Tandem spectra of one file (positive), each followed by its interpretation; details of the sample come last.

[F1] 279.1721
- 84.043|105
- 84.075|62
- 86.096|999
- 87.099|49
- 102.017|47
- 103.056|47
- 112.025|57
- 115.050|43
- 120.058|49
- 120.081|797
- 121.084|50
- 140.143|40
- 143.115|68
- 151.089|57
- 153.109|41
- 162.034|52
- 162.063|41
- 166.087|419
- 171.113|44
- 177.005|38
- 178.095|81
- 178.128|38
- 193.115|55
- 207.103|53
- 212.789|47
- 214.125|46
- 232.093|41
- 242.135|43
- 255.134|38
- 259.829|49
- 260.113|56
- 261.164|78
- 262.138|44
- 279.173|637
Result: Tentative formulas, best first: C15H23N2O3+ (42% of fragment height). Top candidate: [M+H]+ of C15H22N2O3. If C15H23N2O3+: fragments: 207.103 C12H15O3+, 171.113 C8H15N2O2+, 166.087 C9H12NO2+, 120.081 C8H10N+, 115.050 C4H7N2O2+, 86.096 C5H12N+. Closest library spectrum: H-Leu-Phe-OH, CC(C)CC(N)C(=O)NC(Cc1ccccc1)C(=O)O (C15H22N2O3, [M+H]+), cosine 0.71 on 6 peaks; too weak to name it. Observed at 161 s.

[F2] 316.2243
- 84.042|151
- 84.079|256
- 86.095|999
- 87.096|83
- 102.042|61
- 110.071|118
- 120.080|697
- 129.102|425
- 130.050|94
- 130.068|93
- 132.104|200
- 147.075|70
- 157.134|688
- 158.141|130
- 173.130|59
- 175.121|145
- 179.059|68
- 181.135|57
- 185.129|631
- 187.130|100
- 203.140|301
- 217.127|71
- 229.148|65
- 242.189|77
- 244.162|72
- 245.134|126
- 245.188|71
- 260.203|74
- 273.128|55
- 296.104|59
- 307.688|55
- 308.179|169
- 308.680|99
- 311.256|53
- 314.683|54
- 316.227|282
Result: Ion C15H30N3O4+, likely [M+H]+ of C15H29N3O4; structure open. Confidence 0.94. Observed at 161 s.
Assigned peaks: 110.071 C5H8N3+; 120.080 C8H10N+; 129.102 C6H13N2O+; 130.050 C5H8NO3+; 157.134 C8H17N2O+; 185.129 C9H17N2O2+; 203.140 C9H19N2O3+; 316.227 precursor

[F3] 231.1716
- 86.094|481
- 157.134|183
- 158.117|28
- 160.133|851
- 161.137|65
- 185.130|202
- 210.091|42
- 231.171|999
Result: Ion C11H23N2O3+, likely [M+H]+ of C11H22N2O3; structure open. This scan alone may not settle the call. Confidence 0.85. Observed at 162 s.
Assigned peaks: 157.134 C8H17N2O+ (loss of C3H6O2); 160.133 C8H18NO2+ (loss of C3H5NO); 185.130 C9H17N2O2+ (loss of C2H6O); 231.171 precursor
Structure candidates for C11H22N2O3 [M+H]+, most likely first: 11% ethyl 2-[[(2S)-2-aminopropanoyl]amino]-3-methylpentanoate, CCOC(=O)C(NC(=O)C(C)N)C(C)CC; 89% other

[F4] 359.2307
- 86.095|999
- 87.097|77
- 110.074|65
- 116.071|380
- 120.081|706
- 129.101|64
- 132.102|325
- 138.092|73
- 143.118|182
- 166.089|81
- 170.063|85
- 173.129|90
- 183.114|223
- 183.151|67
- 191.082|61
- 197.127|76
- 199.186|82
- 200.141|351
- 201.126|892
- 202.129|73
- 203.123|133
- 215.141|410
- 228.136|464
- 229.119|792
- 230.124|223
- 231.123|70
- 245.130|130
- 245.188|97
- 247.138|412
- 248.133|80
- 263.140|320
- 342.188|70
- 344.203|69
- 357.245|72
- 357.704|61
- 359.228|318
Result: Ion C16H31N4O5+, likely [M+H]+ of C16H30N4O5; structure open. This scan alone may not settle the call. Confidence 0.90. Observed at 162 s.
Assigned peaks: 116.071 C5H10NO2+; 120.081 C8H10N+; 132.102 C6H14NO2+; 138.092 C8H12NO+; 143.118 C7H15N2O+; 173.129 C8H17N2O2+; 191.082 C10H11N2O2+; 215.141 C13H17N3+•; 229.119 C10H17N2O4+; 263.140 C14H19N2O3+ (loss of C2H12N2O2); 359.228 precursor

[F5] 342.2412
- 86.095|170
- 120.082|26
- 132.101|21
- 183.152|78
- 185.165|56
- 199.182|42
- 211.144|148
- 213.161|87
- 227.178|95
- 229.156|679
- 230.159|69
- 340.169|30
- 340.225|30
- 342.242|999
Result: Tentative formulas, best first: C17H32N3O4+ (46% of fragment height). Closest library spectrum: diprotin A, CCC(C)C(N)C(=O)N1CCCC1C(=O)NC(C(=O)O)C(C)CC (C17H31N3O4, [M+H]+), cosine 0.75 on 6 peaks; too weak to name it. Observed at 165 s.

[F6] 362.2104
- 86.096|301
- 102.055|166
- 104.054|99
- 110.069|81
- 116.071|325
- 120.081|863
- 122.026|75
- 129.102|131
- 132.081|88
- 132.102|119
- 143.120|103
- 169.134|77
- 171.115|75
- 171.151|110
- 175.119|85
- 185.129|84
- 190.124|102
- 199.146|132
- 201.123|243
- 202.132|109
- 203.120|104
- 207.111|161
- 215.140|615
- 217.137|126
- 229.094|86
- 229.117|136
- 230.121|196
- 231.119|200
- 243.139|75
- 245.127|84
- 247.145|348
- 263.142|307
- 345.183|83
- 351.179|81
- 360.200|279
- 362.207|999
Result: Ion C19H28N3O4+, likely [M+H]+ of C19H27N3O4; structure open. This scan alone may not settle the call. Confidence 0.73. Observed at 165 s.
Assigned peaks: 86.096 C5H12N+; 102.055 C4H8NO2+; 116.071 C5H10NO2+; 120.081 C8H10N+; 129.102 C6H13N2O+; 132.081 C9H10N+; 132.102 C6H14NO2+; 169.134 C9H17N2O+; 185.129 C9H17N2O2+; 190.124 C12H16NO+; 201.123 C9H17N2O3+; 215.140 C10H19N2O3+; 229.117 C10H17N2O4+; 243.139 C16H19O2+; 247.145 C14H19N2O2+; 263.142 C17H17N3+•
Structure candidates for C19H27N3O4 [M+H]+, most likely first: 14% Val-Phe-Pro, CC(C)C(N)C(=O)NC(Cc1ccccc1)C(=O)N1CCCC1C(=O)O; 4% CCCC(N)C(=O)NC(Cc1ccccc1)C(=O)N1CCCC1C(=O)O (in silico); 3% Phe-Val-Pro, CC(C)C(NC(=O)C(N)Cc1ccccc1)C(=O)N1CCCC1C(=O)O; 79% other

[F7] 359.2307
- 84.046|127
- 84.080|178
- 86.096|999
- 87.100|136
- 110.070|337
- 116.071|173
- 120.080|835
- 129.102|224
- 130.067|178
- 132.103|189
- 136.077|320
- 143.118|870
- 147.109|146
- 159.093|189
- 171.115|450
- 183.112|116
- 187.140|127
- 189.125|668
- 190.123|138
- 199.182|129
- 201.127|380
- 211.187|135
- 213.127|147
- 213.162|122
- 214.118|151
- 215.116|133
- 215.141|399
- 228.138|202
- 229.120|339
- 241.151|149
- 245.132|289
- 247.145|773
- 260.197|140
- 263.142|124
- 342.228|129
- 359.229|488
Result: Ion C16H31N4O5+, likely [M+H]+ of C16H30N4O5; structure open. This scan alone may not settle the call. Confidence 0.90. Observed at 166 s.
Assigned peaks: 84.080 C5H10N+; 86.096 C5H12N+; 116.071 C5H10NO2+; 120.080 C8H10N+; 129.102 C6H13N2O+; 143.118 C7H15N2O+; 183.112 C9H15N2O2+; 190.123 C12H16NO+; 201.127 C14H17O+; 214.118 C9H16N3O3+; 215.141 C13H17N3+•; 228.138 C15H18NO+; 229.120 C13H15N3O+•; 241.151 C7H21N4O5+; 247.145 C14H19N2O2+; 260.197 C12H26N3O3+ (loss of C4H5NO2); 359.229 precursor

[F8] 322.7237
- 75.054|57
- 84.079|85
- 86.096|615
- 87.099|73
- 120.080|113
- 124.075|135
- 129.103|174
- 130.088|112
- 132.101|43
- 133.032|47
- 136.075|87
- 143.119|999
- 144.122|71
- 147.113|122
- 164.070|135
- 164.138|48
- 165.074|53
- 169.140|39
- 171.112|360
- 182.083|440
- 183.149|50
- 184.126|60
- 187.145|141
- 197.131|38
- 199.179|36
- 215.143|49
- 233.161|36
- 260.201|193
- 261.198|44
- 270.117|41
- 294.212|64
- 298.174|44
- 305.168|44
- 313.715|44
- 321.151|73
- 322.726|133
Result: Small ions: 120.080 C8H10N+, 86.096 C5H12N+. Commonly read as 86.096 (leucine or isoleucine immonium), though other structures fit. Formula: undetermined. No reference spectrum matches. Observed at 168 s.

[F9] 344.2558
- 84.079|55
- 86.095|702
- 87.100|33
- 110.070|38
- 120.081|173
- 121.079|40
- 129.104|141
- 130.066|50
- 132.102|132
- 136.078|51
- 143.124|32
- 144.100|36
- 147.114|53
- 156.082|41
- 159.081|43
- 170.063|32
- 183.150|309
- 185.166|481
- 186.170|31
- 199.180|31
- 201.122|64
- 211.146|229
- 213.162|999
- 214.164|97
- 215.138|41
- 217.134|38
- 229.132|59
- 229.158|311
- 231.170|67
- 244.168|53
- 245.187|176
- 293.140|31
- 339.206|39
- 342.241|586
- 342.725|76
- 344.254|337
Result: Composition C17H34N3O4+; not identified further. This scan alone may not settle the call. Observed at 170 s.

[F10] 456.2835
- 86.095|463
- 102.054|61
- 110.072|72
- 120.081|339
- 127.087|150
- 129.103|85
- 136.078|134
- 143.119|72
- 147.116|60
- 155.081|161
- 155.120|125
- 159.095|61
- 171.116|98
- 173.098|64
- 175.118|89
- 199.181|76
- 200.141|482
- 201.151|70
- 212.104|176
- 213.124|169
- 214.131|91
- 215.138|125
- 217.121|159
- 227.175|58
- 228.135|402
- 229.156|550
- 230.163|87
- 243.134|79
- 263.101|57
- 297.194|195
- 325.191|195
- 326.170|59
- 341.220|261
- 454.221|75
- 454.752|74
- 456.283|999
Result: Ion C21H38N5O6+, likely [M+H]+ of C21H37N5O6; structure open. Confidence 0.89. Observed at 170 s.
Assigned peaks: 102.054 C4H8NO2+; 110.072 C5H8N3+; 120.081 C8H10N+; 127.087 C6H11N2O+; 129.103 C6H13N2O+; 155.081 C7H11N2O2+; 199.181 C11H23N2O+; 201.151 C14H19N+•; 212.104 C9H14N3O3+; 213.124 C10H17N2O3+; 214.131 C8H16N5O2+; 215.138 C10H19N2O3+; 217.121 C12H15N3O+•; 227.175 C12H23N2O2+; 228.135 C10H18N3O3+; 229.156 C11H21N2O3+; 243.134 C11H19N2O4+; 297.194 C16H27NO4+•; 325.191 C20H25N2O2+; 326.170 C15H24N3O5+; 456.283 precursor

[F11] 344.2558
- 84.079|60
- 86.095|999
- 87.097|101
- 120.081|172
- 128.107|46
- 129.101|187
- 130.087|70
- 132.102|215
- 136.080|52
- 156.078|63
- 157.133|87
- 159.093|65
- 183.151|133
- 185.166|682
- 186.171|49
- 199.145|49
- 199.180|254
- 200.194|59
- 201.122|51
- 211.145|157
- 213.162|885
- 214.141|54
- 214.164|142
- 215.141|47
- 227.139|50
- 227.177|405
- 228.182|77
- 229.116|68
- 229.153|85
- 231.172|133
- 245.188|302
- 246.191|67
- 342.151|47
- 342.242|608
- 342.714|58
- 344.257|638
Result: Ion C17H34N3O4+, likely [M+H]+ of C17H33N3O4; structure open. This scan alone may not settle the call. Confidence 0.75. Observed at 171 s.
Assigned peaks: 86.095 C5H12N+; 120.081 C8H10N+; 128.107 C7H14NO+; 130.087 C6H12NO2+; 132.102 C6H14NO2+; 156.078 C6H10N3O2+; 157.133 C8H17N2O+; 185.166 C10H21N2O+; 199.145 C10H19N2O2+; 199.180 C11H23N2O+; 211.145 C11H19N2O2+; 227.139 C11H19N2O3+; 231.172 C14H21N3+•; 245.188 C15H23N3+•; 344.257 precursor
Structure candidates for C17H33N3O4 [M+H]+, most likely first: 15% Ile-Val-Ile, CCC(C)C(N)C(=O)NC(C(=O)NC(C(=O)O)C(C)CC)C(C)C; 6% Leu-Val-Ile, CCC(C)C(NC(=O)C(NC(=O)C(N)CC(C)C)C(C)C)C(=O)O; 4% Leu-Val-Leu, CC(C)CC(N)C(=O)NC(C(=O)NC(CC(C)C)C(=O)O)C(C)C; 4% Val-Ile-Ile, CCC(C)C(NC(=O)C(NC(=O)C(N)C(C)C)C(C)CC)C(=O)O; 4% Ile-Val-Leu, CCC(C)C(N)C(=O)NC(C(=O)NC(CC(C)C)C(=O)O)C(C)C; 67% other

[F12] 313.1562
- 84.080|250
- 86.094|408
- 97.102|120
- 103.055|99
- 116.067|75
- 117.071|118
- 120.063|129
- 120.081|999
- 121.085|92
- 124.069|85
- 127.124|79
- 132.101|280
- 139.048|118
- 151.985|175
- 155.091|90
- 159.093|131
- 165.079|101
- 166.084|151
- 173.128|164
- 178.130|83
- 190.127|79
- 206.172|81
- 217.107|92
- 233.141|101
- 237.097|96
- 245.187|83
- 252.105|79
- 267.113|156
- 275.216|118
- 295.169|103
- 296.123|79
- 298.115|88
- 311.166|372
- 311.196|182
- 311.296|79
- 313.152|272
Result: Tentatively Phe-Phe, NC(Cc1ccccc1)C(=O)NC(Cc1ccccc1)C(=O)O or a related isomer (C18H20N2O3, [M+H]+). Observed at 171 s.

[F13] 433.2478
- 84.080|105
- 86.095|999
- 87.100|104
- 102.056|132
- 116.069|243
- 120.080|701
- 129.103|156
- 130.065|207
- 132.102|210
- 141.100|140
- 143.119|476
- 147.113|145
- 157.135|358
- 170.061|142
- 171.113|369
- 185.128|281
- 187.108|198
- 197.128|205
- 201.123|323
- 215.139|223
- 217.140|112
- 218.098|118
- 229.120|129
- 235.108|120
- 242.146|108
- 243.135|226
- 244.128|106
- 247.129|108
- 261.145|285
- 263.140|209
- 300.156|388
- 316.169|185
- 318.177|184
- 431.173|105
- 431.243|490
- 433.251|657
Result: Small ions: 143.119 C7H15N2O+, 132.102 C6H14NO2+, 130.065 C9H8N+, 120.080 C8H10N+, 102.056 C4H8NO2+, 84.080 C5H10N+. Commonly read as 130.065 (indole methylene), 120.080 (phenylalanine immonium), though other structures fit. Formula: undetermined. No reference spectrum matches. Observed at 172 s.

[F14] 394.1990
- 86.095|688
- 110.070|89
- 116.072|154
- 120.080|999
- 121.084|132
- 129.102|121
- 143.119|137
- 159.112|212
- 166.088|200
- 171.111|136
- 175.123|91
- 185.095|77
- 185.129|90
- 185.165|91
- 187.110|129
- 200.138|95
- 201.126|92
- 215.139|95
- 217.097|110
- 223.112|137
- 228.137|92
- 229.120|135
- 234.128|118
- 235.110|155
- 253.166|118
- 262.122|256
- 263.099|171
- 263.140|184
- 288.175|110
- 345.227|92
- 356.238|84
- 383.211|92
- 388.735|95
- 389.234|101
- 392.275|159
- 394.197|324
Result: Ion C19H28N3O6+, likely [M+H]+ of C19H27N3O6; structure open. Confidence 0.80. Observed at 172 s.
Assigned peaks: 120.080 C8H10N+; 129.102 C6H13N2O+; 143.119 C7H15N2O+; 159.112 C7H15N2O2+; 175.123 C11H15N2+; 185.129 C9H17N2O2+; 185.165 C10H21N2O+; 187.110 C11H13N3+•; 215.139 C10H19N2O3+; 217.097 C12H13N2O2+; 223.112 C16H15O+; 229.120 C13H15N3O+•; 234.128 C17H16N+; 262.122 C18H16NO+; 263.140 C14H19N2O3+; 394.197 precursor
Structure candidates for C19H27N3O6 [M+H]+, most likely first: 19% Leu-Asp-Phe, CC(C)CC(N)C(=O)NC(CC(=O)O)C(=O)NC(Cc1ccccc1)C(=O)O; 17% Asp-Leu-Phe, CC(C)CC(NC(=O)C(N)CC(=O)O)C(=O)NC(Cc1ccccc1)C(=O)O; 4% Leu-Phe-Asp, CC(C)CC(N)C(=O)NC(Cc1ccccc1)C(=O)NC(CC(=O)O)C(=O)O; 4% Phe-Asp-Leu, CC(C)CC(NC(=O)C(CC(=O)O)NC(=O)C(N)Cc1ccccc1)C(=O)O; 4% Asp-Ile-Phe, CCC(C)C(NC(=O)C(N)CC(=O)O)C(=O)NC(Cc1ccccc1)C(=O)O; 52% other

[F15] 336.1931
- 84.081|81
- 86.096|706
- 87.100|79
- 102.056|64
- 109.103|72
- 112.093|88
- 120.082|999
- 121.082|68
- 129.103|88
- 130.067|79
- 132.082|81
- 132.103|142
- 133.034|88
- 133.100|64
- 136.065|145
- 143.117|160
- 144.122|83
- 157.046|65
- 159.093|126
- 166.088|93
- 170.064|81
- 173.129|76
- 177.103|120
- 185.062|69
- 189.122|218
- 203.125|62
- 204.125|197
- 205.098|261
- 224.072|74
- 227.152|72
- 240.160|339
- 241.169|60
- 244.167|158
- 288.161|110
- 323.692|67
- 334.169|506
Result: Ion C17H26N3O4+, likely [M+H]+ of C17H25N3O4; structure open. Confidence 0.74. Observed at 174 s.
Assigned peaks: 84.081 C5H10N+; 86.096 C5H12N+; 102.056 C4H8NO2+; 120.082 C8H10N+; 129.103 C6H13N2O+; 133.100 C10H13+; 173.129 C8H17N2O2+; 177.103 C10H13N2O+; 204.125 C12H16N2O+•; 205.098 C11H13N2O2+; 240.160 C13H22NO3+ (loss of C4H4N2O)
Structure candidates for C17H25N3O4 [M+H]+, most likely first: 14% Gly-Leu-Phe, CC(C)CC(NC(=O)CN)C(=O)NC(Cc1ccccc1)C(=O)O; 13% Phe-Gly-Leu, CC(C)CC(NC(=O)CNC(=O)C(N)Cc1ccccc1)C(=O)O; 8% Leu-Gly-Phe, CC(C)CC(N)C(=O)NCC(=O)NC(Cc1ccccc1)C(=O)O; 6% Phe-Gly-Ile, CCC(C)C(NC(=O)CNC(=O)C(N)Cc1ccccc1)C(=O)O; 4% Ile-Gly-Phe, CCC(C)C(N)C(=O)NCC(=O)NC(Cc1ccccc1)C(=O)O; 55% other

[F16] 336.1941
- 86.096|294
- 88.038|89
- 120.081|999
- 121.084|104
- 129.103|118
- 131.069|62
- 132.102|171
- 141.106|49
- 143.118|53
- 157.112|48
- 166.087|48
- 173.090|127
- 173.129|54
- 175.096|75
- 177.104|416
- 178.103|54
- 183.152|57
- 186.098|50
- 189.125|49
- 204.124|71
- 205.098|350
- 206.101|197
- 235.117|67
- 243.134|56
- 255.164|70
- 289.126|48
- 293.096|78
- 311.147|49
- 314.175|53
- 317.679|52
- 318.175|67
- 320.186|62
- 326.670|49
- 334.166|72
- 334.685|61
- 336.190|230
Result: Ion C17H26N3O4+, likely [M+H]+ of C17H25N3O4; structure open. Confidence 0.94. Observed at 177 s.
Assigned peaks: 86.096 C5H12N+; 120.081 C8H10N+; 129.103 C6H13N2O+; 132.102 C6H14NO2+; 143.118 C7H15N2O+; 173.129 C8H17N2O2+; 175.096 C8H15O4+; 204.124 C9H18NO4+; 205.098 C11H13N2O2+; 243.134 C11H19N2O4+ (loss of C6H7N); 336.190 precursor
Structure candidates for C17H25N3O4 [M+H]+, most likely first: 19% Gly-Phe-Leu, CC(C)CC(NC(=O)C(Cc1ccccc1)NC(=O)CN)C(=O)O; 9% Gly-Phe-Ile, CCC(C)C(NC(=O)C(Cc1ccccc1)NC(=O)CN)C(=O)O; 72% other

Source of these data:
Species: Mus musculus
Instrument: maXis
Sample: treatment: high-fat diet; material: feces; extract: ethanol-water (9:1); method: reverse phase C18, ESI positive, maXis Impact HD; antibiotics: none; strain: C57Bl/6; time: 11 months; genotype: Iga knockout; health: obese no IgA
Dataset: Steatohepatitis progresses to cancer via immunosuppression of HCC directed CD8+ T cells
